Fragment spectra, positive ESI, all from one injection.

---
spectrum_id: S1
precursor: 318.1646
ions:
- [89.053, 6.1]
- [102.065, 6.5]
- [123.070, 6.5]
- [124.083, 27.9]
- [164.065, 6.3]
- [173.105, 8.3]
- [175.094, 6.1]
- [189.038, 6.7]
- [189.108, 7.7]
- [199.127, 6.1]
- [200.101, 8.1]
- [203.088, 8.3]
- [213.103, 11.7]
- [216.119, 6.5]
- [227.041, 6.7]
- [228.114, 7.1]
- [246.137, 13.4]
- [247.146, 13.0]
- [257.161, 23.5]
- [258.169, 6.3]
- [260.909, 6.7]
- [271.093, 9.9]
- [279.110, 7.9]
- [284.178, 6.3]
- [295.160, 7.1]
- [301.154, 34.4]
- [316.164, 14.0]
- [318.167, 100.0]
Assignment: Fragments with one fitting formula: 102.065 C3H8N3O+. RT = 2.3 min

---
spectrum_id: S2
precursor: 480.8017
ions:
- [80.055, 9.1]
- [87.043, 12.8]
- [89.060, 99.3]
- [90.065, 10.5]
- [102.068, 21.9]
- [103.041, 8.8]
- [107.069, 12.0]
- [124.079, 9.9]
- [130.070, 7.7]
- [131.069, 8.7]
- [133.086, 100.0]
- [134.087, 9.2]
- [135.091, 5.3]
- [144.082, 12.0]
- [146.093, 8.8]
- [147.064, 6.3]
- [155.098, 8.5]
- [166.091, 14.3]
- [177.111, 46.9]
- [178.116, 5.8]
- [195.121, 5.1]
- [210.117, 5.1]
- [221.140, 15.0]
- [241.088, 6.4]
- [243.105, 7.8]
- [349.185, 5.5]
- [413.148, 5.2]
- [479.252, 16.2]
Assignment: Fragments with one fitting formula: 144.082 C10H10N+, 135.091 C8H11N2+, 89.060 C4H9O2+, 87.043 C4H7O2+. Often a marker: 89.060 (polyethylene glycol unit); isomers are possible. RT = 2.6 min

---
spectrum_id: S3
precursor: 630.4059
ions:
- [87.044, 3.0]
- [89.060, 15.6, "C4H9O2+"]
- [109.099, 7.1]
- [111.075, 3.2]
- [113.059, 4.9, "C6H9O2+"]
- [124.082, 6.1]
- [133.085, 18.7, "C6H13O3+"]
- [134.089, 3.3]
- [147.066, 3.1]
- [153.125, 2.6]
- [155.102, 3.0]
- [166.086, 3.7]
- [177.111, 8.4, "C8H17O4+"]
- [188.104, 3.1]
- [196.140, 3.4]
- [199.133, 100.0, "C11H19O3+"]
- [200.136, 15.0]
- [213.153, 2.8]
- [215.127, 6.9, "C11H19O4+"]
- [243.161, 4.3]
- [331.205, 4.5, "C24H27O+"]
- [463.257, 4.2]
- [551.346, 6.0]
- [595.365, 7.6, "C29H55O12+ loss of H2O + NH3"]
- [596.371, 3.9]
- [597.376, 2.8]
- [627.327, 4.4]
- [630.413, 11.2]
Assignment: C29H60NO13+; most likely C29H56O13 as [M+NH4]+. No structure assigned. RT = 2.9 min

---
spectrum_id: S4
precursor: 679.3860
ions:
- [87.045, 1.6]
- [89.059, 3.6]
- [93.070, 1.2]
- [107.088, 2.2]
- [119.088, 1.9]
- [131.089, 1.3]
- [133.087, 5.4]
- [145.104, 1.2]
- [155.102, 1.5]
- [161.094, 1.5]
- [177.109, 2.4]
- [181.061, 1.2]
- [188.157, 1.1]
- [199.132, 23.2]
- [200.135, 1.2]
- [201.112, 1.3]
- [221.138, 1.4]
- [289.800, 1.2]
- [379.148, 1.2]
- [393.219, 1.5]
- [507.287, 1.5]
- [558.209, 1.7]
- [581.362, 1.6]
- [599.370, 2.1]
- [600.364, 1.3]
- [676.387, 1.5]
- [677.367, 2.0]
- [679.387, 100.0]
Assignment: Fragments with one fitting formula: 93.070 C7H9+, 89.059 C4H9O2+, 87.045 C4H7O2+. Often a marker: 89.059 (polyethylene glycol unit); isomers are possible. RT = 2.9 min

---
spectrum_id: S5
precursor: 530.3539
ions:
- [89.060, 7.3, "C4H9O2+"]
- [95.087, 2.0]
- [133.086, 15.9, "C6H13O3+"]
- [143.106, 100.0, "C8H15O2+"]
- [144.111, 8.6]
- [221.136, 2.8]
- [275.185, 2.5]
- [513.324, 8.5, "C24H49O11+ loss of NH3"]
- [530.352, 5.9, "C24H52NO11+ precursor"]
Assignment: [M+NH4]+ of C24H48O11, probably CCCCCC(=O)OCCOCCOCCOCCOCCOCCOCCOCCOCCO. RT = 3.0 min.
Ranked candidates for C24H48O11 [M+NH4]+: CCCCCC(=O)OCCOCCOCCOCCOCCOCCOCCOCCOCCO (0.70) | not listed (0.30)

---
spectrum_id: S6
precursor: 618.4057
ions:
- [89.059, 9.9, "C4H9O2+"]
- [133.085, 10.6, "C6H13O3+"]
- [143.106, 100.0, "C8H15O2+"]
- [144.110, 4.5]
- [177.113, 5.9]
- [187.131, 2.4]
- [221.140, 2.3]
- [231.161, 2.4]
- [275.181, 3.5]
- [319.214, 2.4]
- [393.975, 2.1]
- [601.375, 10.3, "C28H57O13+ loss of NH3"]
- [602.373, 2.2]
- [618.403, 11.7, "C28H60NO13+ precursor"]
Assignment: Tentatively CCCCCC(=O)OCCOCCOCCOCCOCCOCCOCCOCCOCCOCCOCCO (C28H56O13, [M+NH4]+). RT = 3.0 min.
Ranked candidates for C28H56O13 [M+NH4]+: CCCCCC(=O)OCCOCCOCCOCCOCCOCCOCCOCCOCCOCCOCCO (0.69) | CCC(C)(C)C(=O)OCCOCCOCCOCCOCCOCCOCCOCCOCCOCCOCCO (0.03) | not listed (0.28)

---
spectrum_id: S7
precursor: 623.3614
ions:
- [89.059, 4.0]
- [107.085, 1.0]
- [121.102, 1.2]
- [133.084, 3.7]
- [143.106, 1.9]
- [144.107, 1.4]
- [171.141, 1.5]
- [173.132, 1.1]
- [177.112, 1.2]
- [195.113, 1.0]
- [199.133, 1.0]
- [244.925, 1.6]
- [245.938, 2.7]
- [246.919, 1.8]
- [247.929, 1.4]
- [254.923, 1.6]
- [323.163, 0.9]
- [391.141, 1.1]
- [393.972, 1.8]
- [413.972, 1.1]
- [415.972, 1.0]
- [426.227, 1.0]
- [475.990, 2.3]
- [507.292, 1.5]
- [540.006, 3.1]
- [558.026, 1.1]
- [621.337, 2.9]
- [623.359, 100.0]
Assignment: The ion is C28H56NaO13+. Another ion of the same compound would help confirm this. RT = 3.0 min

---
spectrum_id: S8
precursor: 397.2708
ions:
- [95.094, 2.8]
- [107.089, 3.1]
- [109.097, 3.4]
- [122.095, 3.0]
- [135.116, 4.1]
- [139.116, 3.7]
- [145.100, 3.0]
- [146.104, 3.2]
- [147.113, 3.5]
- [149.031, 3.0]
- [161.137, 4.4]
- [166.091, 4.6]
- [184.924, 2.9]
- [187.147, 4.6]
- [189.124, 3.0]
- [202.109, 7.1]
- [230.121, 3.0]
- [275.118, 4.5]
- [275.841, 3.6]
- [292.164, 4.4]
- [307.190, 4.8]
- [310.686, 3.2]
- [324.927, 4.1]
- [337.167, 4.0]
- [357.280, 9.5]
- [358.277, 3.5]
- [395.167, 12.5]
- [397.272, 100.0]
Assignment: Fragments with one fitting formula: 135.116 C10H15+. RT = 3.1 min

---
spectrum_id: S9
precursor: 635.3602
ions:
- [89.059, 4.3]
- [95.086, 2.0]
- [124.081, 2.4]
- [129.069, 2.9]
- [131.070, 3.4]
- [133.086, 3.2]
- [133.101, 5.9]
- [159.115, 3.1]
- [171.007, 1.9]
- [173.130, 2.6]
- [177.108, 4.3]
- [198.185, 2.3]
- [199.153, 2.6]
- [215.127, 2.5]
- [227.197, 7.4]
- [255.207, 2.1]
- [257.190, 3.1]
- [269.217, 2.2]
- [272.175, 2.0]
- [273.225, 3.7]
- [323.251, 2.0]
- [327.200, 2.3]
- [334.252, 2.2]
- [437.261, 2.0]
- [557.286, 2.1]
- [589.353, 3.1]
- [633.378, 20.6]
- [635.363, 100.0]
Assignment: Mass differences fit CH2O2 to 589.353. Fragments with one fitting formula: 133.101 C10H13+, 133.086 C6H13O3+, 129.069 C10H9+, 95.086 C7H11+, 89.059 C4H9O2+. Often a marker: 133.086 (polyethylene glycol unit), 89.059 (polyethylene glycol unit); isomers are possible. RT = 3.6 min

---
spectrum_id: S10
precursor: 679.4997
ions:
- [89.059, 10.1, "C4H9O2+"]
- [133.085, 9.3, "C6H13O3+"]
- [177.112, 3.6]
- [309.278, 100.0, "C20H37O2+"]
- [310.283, 21.7]
- [311.285, 3.1]
- [353.302, 2.1]
Assignment: Tentatively CCCCCCCCC=CCCCCCCCC(=O)OCCOCCOCCOCCOCCOCCOCCOCCOCCO or a related isomer (C36H70O11, [M+H]+). RT = 5.8 min

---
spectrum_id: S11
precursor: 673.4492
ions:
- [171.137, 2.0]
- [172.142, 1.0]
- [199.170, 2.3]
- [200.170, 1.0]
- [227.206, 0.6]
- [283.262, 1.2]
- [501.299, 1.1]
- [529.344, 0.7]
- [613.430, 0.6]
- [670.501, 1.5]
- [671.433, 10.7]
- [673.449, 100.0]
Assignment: C34H66NaO11+; most likely C34H66O11 as [M+Na]+. No structure assigned. RT = 5.9 min

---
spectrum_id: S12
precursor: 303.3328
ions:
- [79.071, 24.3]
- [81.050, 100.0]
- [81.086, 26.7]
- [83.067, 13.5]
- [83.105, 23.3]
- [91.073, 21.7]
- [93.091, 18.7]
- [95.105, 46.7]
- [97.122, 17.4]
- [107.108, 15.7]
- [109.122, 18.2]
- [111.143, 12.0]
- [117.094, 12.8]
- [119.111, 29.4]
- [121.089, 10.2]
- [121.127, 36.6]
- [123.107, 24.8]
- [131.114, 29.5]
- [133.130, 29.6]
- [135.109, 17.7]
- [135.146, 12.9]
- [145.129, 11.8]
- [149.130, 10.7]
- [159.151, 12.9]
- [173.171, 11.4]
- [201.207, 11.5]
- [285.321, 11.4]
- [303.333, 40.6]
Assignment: Mass differences fit H2O to 285.321. RT = 5.9 min

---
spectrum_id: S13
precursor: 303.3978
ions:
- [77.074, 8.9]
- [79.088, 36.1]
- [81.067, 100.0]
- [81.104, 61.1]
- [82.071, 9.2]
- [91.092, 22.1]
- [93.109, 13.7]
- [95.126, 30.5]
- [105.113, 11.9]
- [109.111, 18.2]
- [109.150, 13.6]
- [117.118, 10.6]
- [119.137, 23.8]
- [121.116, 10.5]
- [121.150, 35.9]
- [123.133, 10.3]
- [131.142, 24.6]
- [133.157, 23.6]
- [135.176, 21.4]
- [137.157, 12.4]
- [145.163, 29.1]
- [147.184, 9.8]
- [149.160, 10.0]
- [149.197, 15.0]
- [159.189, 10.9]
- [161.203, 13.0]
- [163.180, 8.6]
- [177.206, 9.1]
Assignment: Unknown. RT = 5.9 min

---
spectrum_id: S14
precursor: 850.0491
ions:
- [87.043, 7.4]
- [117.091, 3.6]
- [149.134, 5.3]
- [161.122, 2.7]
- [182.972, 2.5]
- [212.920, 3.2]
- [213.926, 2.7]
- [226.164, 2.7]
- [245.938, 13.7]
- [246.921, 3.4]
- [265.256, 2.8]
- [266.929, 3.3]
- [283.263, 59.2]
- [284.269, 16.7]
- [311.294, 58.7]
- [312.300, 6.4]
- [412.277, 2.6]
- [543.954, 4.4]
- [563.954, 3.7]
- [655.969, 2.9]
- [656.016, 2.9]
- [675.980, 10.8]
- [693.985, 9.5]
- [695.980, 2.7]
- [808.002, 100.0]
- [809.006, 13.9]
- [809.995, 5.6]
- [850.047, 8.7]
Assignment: Mass differences fit C3H6 to 808.002. Fragments with one fitting formula: 87.043 C4H7O2+. RT = 12.0 min

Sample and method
Source: Homo sapiens
Acquired on: maXis
This injection: material: feces (swab extract); extract: 90% ethanol; method: RP C18 LC-MS/MS positive, maXis qTOF
Data set: AMG 500 antibiotics 09222016
Tags: Fecal, American Gut, antibiotic
MassIVE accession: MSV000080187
